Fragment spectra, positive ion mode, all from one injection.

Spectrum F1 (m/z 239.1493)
70.0653[3%]  74.0062[16%]  75.0095[5%]  84.9599[4%]  89.0601[100%](C4H9O2+)  133.0863[10%](C6H13O3+)  134.0965[3%]  193.0977[8%]  193.1341[3%]  196.9883[3%]  197.0499[6%]  221.0922[3%]  221.1292[4%]  223.9883[3%]
Call: Tentatively pentaethylene glycol, OCCOCCOCCOCCOCCO or a related isomer (C10H22O6, [M+H]+). Likely class: Organooxygen compounds. (p = 0.67). Collision energy 30.
Ranked candidates for C10H22O6 [M+H]+: pentaethylene glycol, OCCOCCOCCOCCOCCO (0.43); none of these (0.57)

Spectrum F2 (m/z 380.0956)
132.0447[33%](C8H6NO+)  177.9952[20%](C2H5NNaO7+)  193.9902[24%](C2H5NNaO8+)  204.0634[100%](C9H11NNaO3+)  204.1022[61%](C12H14NO2+)  204.9821[9%]  205.9903[17%](C3H5NNaO8+)  221.9849[23%]  224.0006[13%]  233.9849[19%]  245.9851[38%](C5H5NNaO9+)  257.9849[28%]  263.9957[79%]  275.9956[26%]
Call: Tentative composition C15H19NNaO9+. This scan alone may not settle the call. (p = 0.81). Collision energy 40.
Ranked candidates for C15H19NO9 [M+Na]+: COc1cc(NC(C)=O)ccc1OC1OC(C(=O)O)C(O)C(O)C1O (0.08); 2-methoxyacetaminophen glucuronide, COc1cc(OC2OC(C(=O)O)C(O)C(O)C2O)ccc1NC(C)=O (0.03); CC(=O)Nc1cc(O)c(C)cc1OC1OC(C(=O)O)C(O)C(O)C1O (0.03); none of these (0.86)

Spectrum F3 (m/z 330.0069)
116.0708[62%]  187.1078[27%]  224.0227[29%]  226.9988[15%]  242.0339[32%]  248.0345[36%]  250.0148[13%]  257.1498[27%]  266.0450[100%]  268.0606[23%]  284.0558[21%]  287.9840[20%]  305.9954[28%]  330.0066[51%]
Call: Low-mass fragments fit 116.0708 C5H10NO2+. Collision energy 20.

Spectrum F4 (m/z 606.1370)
107.9966[2%]  134.0602[81%](C8H8NO+)  188.0707[3%]  197.0670[100%]  205.0972[24%](C11H13N2O2+)  286.8915[2%]  330.1195[21%]  393.1257[17%]  449.1418[2%]  490.8369[2%]  497.9833[2%]  516.1508[2%]  526.2971[2%]  560.0956[5%](C20H26N5O8S3+ (loss of C2H6O))
Call: Ion C22H32N5O9S3+, likely [M+H]+ of C22H31N5O9S3; structure open. Likely class: Carboxylic acids and derivatives. This scan alone may not settle the call. (p = 0.85). Collision energy 10.
Ranked candidates for C22H31N5O9S3 [M+H]+: CC1(C)SC(C(NC(=O)C(N)c2ccc(O)cc2)C(=O)NC(CSSCC(N)C(=O)O)C(=O)O)NC1C(=O)O (in silico) (0.17); none of these (0.83)

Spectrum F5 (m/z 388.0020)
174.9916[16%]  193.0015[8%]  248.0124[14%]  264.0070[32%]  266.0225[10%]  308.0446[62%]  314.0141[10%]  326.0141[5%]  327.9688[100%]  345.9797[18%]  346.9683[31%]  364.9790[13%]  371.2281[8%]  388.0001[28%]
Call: Reads as iron adduct ion (FeC18H10N3O4+). This scan alone may not settle the call. (p = 0.76). Collision energy 10.

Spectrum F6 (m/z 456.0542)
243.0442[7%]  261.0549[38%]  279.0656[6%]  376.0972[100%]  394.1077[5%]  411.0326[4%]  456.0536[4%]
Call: Candidate ion formulas, none certain: C25H14NO6S+ (89% of fragment height); C17H18N3O8S2+ (92% of fragment height). Neutral losses: SO3 to 376.0972. Collision energy 20.

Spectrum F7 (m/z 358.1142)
182.0816[100%](C9H12NO3+)  294.0521[2%]  313.0207[2%]  330.0320[4%]  358.1140[17%](C15H20NO9+ (precursor))
Call: Tentative composition C15H20NO9+. This scan alone may not settle the call. (p = 0.87). Collision energy 10.
Ranked candidates: CC(=O)OCC(OC(C)=O)C(O)C1OC(C(=O)O)=CC2OC(C)=NC21 as [M+H]+ (0.12); CC(=O)OCC(O)C(OC(C)=O)C1OC(C(=O)O)=CC2OC(C)=NC21 as [M+H]+ (0.12); CC(=O)NC1C(O)CC(O)(C(=O)O)OC1C(OC(C)=O)C(O)COC(C)=O as [M+H-2H2O]+ (0.04); none of these (0.72)

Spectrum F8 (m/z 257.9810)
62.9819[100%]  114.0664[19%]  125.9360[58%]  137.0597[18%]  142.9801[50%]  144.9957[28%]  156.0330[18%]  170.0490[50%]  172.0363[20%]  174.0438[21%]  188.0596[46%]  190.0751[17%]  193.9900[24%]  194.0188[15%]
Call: Unknown. Collision energy 40.

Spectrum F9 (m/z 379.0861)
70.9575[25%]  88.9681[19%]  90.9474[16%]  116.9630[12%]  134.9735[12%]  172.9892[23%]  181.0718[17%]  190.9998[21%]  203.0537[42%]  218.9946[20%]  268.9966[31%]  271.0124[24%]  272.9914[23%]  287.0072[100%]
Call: Reads as iron adduct ion (FeC12H25N3O5S+). (p = 0.77). Collision energy 50.

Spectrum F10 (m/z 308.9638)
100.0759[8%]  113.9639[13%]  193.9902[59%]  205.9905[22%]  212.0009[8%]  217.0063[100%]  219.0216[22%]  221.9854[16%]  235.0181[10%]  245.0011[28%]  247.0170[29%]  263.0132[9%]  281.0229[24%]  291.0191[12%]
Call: Low-mass fragments fit 100.0759 C5H10NO+. Collision energy 20.

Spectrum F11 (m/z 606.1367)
134.0604[37%](C8H8NO+)  188.0710[10%](C11H10NO2+)  197.0673[100%]  205.0976[7%](C11H13N2O2+)  382.0453[2%]
Call: Tentative composition C22H32N5O9S3+. Likely class: Carboxylic acids and derivatives. This scan alone may not settle the call. (p = 0.88). Collision energy 25.

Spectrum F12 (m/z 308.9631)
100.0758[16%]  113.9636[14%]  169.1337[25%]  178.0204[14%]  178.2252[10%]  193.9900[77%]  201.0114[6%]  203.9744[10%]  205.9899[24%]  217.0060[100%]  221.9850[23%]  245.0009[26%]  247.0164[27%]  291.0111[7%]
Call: Low-mass fragments fit 100.0758 C5H10NO+. Collision energy 20.

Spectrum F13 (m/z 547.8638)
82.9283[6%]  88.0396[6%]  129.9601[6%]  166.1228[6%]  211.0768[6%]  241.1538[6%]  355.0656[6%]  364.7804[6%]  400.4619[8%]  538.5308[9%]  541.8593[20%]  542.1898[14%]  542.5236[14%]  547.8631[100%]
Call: Low-mass fragments fit 166.1228 C10H16NO+, 88.0396 C3H6NO2+. Collision energy 15.

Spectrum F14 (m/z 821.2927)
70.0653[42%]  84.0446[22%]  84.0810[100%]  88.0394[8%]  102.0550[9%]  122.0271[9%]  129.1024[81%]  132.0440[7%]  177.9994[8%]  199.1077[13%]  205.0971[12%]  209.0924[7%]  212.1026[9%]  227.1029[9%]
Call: Low-mass fragments fit 129.1024 C6H13N2O+, 102.0550 C4H8NO2+, 88.0394 C3H6NO2+, 84.0810 C5H10N+, 84.0446 C4H6NO+, 70.0653 C4H8N+. Commonly read as 84.0810 (lysine or pipecolate immonium), 84.0446 (glutamate or glutamine fragment), 70.0653 (proline immonium), though other structures fit. Collision energy 50.

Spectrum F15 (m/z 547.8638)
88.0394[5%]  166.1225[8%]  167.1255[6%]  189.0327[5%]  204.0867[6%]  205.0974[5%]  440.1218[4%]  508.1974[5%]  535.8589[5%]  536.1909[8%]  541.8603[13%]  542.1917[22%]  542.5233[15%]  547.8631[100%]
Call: Low-mass fragments fit 166.1225 C10H16NO+, 88.0394 C3H6NO2+. Collision energy 15.

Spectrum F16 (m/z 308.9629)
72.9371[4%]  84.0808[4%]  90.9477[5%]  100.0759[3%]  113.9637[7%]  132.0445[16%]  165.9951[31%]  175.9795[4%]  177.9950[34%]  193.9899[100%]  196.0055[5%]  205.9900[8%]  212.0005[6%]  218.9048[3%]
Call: Reads as iron adduct ion (FeC10H9N2O4S+). (p = 0.54). Collision energy 50.

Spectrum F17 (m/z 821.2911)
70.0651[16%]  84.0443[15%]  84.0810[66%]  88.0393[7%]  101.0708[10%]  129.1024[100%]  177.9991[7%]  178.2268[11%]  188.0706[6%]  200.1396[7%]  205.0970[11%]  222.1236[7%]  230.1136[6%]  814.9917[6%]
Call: Low-mass fragments fit 129.1024 C6H13N2O+, 101.0708 C4H9N2O+, 88.0393 C3H6NO2+, 84.0810 C5H10N+, 84.0443 C4H6NO+, 70.0651 C4H8N+. Commonly read as 84.0810 (lysine or pipecolate immonium), 70.0651 (proline immonium), though other structures fit. Collision energy 40.

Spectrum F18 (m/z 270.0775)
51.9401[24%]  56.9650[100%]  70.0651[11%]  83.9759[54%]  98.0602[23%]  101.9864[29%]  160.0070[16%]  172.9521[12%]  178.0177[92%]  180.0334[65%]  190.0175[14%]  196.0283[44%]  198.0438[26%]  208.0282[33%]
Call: Reads as calcium adduct ion (CaC11H18O5+). (p = 0.56). Collision energy 60.

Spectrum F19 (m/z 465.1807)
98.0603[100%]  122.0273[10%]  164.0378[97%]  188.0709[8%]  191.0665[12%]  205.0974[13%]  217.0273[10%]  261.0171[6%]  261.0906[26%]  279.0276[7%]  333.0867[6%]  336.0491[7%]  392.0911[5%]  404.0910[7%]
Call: Candidate ion formulas, none certain: C21H29N4O6S+ (79% of fragment height). Low-mass fragments fit 98.0603 C5H8NO+. Collision energy 20.

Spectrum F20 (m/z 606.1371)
134.0601[63%](C8H8NO+)  135.0011[3%]  188.0706[8%](C11H10NO2+)  197.0670[100%]  205.0973[27%](C11H13N2O2+)  330.0633[3%]  330.1186[3%]  371.0561[4%]  410.0649[4%]  417.8164[3%]  430.0458[3%]  526.1062[3%]  571.2723[3%]  597.5660[3%]
Call: Ion C22H32N5O9S3+, likely [M+H]+ of C22H31N5O9S3; structure open. Likely class: Carboxylic acids and derivatives. This scan alone may not settle the call. (p = 0.82). Collision energy 15.
Ranked candidates for C22H31N5O9S3 [M+H]+: CC1(C)SC(C(NC(=O)C(N)c2ccc(O)cc2)C(=O)NC(CSSCC(N)C(=O)O)C(=O)O)NC1C(=O)O (in silico) (0.17); none of these (0.83)

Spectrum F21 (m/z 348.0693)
56.0495[6%](C3H6N+)  56.9648[6%]  58.0651[4%]  70.0287[4%]  74.0603[12%](C3H8NO+)  84.0443[5%](C4H6NO+)  84.0809[23%](C5H10N+)  85.0841[4%]  86.0963[7%]  98.0599[8%](C5H8NO+)  104.0497[13%](C7H6N+)  125.0707[6%]  132.0445[100%](C8H6NO+)  178.2288[4%]
Call: Ion C14H15NNaO8+, likely [M+Na]+ of C14H15NO8; structure open. Likely class: Organooxygen compounds. This scan alone may not settle the call. (p = 0.72). Collision energy 60.

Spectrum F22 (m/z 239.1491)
70.0651[7%]  85.0287[12%](C4H5O2+)  89.0599[100%](C4H9O2+)  91.0542[5%](C7H7+)  109.0649[11%](C7H9O+)  133.0860[18%](C6H13O3+)  134.0964[3%]  137.0598[9%](C8H9O2+)  165.1021[7%]  180.9823[3%]  193.0971[5%]  203.0815[3%]  221.0916[3%]  223.9876[7%]
Call: Tentatively pentaethylene glycol, OCCOCCOCCOCCOCCO or a related isomer (C10H22O6, [M+H]+). Likely class: Organooxygen compounds. (p = 0.58). Collision energy 25.
Ranked candidates for C10H22O6 [M+H]+: pentaethylene glycol, OCCOCCOCCOCCOCCO (0.43); none of these (0.57)

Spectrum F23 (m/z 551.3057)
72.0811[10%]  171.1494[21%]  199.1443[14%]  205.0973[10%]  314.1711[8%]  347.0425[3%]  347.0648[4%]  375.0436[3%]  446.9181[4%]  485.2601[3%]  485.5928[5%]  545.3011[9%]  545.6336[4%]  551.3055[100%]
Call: Low-mass fragments fit 171.1494 C9H19N2O+, 72.0811 C4H10N+. Collision energy 20.

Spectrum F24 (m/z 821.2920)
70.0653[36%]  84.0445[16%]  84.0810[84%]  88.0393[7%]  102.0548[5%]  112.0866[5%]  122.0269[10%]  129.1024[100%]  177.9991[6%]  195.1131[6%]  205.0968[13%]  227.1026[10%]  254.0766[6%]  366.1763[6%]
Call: Low-mass fragments fit 129.1024 C6H13N2O+, 102.0548 C4H8NO2+, 88.0393 C3H6NO2+, 84.0810 C5H10N+, 84.0445 C4H6NO+, 70.0653 C4H8N+. Commonly read as 84.0810 (lysine or pipecolate immonium), 84.0445 (glutamate or glutamine fragment), 70.0653 (proline immonium), though other structures fit. Collision energy 40.

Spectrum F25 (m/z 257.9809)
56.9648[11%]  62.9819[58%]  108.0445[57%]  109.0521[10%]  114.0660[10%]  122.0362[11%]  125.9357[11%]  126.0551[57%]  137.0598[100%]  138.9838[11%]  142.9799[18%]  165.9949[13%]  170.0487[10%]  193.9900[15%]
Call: No annotation. Collision energy 50.

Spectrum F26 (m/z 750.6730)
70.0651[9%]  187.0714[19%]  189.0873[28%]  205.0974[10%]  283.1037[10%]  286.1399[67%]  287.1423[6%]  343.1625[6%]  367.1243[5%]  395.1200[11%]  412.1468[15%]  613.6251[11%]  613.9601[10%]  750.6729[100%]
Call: Candidate ion formulas, none certain: C45H88N3O5+ (64% of fragment height). Low-mass fragments fit 70.0651 C4H8N+. Collision energy 20.

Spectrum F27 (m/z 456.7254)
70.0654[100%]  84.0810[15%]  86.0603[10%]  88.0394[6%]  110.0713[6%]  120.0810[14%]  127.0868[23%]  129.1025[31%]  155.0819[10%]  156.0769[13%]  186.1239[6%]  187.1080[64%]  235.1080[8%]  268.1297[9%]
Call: Low-mass fragments fit 156.0769 C6H10N3O2+, 155.0819 C7H11N2O2+, 129.1025 C6H13N2O+, 127.0868 C6H11N2O+, 120.0810 C8H10N+, 110.0713 C5H8N3+, 88.0394 C3H6NO2+, 86.0603 C4H8NO+, 84.0810 C5H10N+, 70.0654 C4H8N+. Commonly read as 84.0810 (lysine or pipecolate immonium), 70.0654 (proline immonium), though other structures fit. Collision energy 40.

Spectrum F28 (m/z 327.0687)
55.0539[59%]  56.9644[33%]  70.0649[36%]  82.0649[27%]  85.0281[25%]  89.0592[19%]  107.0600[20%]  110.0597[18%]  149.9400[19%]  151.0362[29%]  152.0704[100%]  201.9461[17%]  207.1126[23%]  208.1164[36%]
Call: Neutral losses: C6H8O6 to 151.0362. Low-mass fragments fit 152.0704 C8H10NO2+, 85.0281 C4H5O2+, 82.0649 C5H8N+, 70.0649 C4H8N+, 55.0539 C4H7+. Commonly read as 70.0649 (proline immonium), though other structures fit. Collision energy 50.

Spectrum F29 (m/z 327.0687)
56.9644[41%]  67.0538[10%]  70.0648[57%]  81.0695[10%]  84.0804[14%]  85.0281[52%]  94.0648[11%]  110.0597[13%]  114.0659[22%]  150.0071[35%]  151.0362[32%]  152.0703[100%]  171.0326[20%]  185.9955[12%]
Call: Neutral losses: C6H8O6 to 151.0362. Low-mass fragments fit 114.0659 C4H8N3O+, 94.0648 C6H8N+, 85.0281 C4H5O2+, 70.0648 C4H8N+. Commonly read as 70.0648 (proline immonium), though other structures fit. Collision energy 50.

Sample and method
Study organism: Homo sapiens
Project: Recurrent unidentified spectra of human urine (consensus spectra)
